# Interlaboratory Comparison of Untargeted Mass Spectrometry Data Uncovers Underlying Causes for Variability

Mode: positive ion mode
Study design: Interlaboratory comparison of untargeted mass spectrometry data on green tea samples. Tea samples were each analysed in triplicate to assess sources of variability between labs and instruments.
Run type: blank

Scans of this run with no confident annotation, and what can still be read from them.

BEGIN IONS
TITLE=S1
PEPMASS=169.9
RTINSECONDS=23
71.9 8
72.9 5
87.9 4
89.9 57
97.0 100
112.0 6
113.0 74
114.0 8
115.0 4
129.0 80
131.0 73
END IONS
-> Reads as inorganic or metal-containing ion.

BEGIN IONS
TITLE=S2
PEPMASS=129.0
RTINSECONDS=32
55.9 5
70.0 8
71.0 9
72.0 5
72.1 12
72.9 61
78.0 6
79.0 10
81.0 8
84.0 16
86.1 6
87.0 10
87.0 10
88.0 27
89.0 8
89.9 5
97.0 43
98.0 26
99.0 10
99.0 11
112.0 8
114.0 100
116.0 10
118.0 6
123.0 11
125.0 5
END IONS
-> Reads as inorganic or metal-containing ion.

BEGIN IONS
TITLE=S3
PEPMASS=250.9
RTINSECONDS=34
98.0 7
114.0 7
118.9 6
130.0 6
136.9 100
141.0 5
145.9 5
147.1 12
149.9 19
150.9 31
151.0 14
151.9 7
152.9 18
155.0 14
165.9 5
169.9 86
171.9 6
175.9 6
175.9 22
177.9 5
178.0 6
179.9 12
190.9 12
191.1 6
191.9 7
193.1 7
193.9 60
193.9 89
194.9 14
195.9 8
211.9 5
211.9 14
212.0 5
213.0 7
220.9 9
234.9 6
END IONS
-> Reads as inorganic or metal-containing ion.

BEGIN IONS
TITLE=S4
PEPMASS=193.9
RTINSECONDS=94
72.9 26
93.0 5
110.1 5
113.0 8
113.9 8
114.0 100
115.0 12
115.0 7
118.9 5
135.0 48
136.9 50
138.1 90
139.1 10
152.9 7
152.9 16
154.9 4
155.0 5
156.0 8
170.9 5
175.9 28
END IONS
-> Reads as inorganic or metal-containing ion.

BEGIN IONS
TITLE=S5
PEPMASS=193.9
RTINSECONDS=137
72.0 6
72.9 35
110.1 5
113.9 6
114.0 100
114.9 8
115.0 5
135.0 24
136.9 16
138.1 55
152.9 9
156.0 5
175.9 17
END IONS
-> Reads as inorganic or metal-containing ion.

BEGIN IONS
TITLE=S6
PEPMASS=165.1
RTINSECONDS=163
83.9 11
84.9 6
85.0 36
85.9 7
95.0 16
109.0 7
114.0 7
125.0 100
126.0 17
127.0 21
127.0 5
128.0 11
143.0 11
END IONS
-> Reads as inorganic or metal-containing ion.

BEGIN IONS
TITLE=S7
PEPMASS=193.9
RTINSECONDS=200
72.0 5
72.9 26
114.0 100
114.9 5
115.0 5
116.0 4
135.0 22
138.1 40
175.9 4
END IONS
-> Reads as inorganic or metal-containing ion.

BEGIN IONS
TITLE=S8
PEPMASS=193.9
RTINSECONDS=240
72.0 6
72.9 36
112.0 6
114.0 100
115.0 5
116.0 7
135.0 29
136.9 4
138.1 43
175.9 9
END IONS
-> Reads as inorganic or metal-containing ion.

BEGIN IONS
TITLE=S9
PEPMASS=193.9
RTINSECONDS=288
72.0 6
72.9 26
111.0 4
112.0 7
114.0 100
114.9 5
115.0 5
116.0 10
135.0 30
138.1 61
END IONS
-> Reads as inorganic or metal-containing ion.

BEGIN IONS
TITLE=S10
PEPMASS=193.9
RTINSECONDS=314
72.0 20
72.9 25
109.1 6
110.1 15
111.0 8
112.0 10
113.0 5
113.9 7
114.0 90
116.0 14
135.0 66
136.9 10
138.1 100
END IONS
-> Reads as inorganic or metal-containing ion.

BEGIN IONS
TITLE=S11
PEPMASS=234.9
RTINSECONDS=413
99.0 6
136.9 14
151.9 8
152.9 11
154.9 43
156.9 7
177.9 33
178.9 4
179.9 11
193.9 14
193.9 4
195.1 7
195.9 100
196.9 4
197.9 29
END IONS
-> Reads as inorganic or metal-containing ion.

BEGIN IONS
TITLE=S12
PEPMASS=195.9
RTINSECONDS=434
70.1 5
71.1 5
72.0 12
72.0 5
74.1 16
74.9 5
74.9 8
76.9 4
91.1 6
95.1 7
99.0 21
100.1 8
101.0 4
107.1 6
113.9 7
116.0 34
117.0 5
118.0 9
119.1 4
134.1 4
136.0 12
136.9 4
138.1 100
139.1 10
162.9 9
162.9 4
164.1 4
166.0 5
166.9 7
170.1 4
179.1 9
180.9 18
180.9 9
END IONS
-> Reads as inorganic or metal-containing ion. This scan alone may not settle the call.

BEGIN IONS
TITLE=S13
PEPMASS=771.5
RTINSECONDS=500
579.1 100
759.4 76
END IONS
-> Best ion formula, uncertain: C40H77NaO10P+. This scan alone may not settle the call.

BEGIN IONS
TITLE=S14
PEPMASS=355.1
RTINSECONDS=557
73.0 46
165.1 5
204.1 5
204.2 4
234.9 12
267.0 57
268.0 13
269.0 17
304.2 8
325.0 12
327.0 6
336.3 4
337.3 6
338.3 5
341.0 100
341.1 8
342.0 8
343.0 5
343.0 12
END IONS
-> Reads as siloxane background ion.

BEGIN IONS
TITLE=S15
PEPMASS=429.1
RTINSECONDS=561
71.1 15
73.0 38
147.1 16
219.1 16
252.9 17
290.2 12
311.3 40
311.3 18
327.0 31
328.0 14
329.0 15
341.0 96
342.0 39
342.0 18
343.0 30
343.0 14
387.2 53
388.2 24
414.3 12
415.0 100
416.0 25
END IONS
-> Reads as siloxane background ion.

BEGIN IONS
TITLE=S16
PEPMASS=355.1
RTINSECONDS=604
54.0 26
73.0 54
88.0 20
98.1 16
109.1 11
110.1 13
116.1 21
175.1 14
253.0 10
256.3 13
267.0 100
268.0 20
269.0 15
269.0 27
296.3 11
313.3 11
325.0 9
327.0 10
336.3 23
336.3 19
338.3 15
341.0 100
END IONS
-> Reads as siloxane background ion. This scan alone may not settle the call.
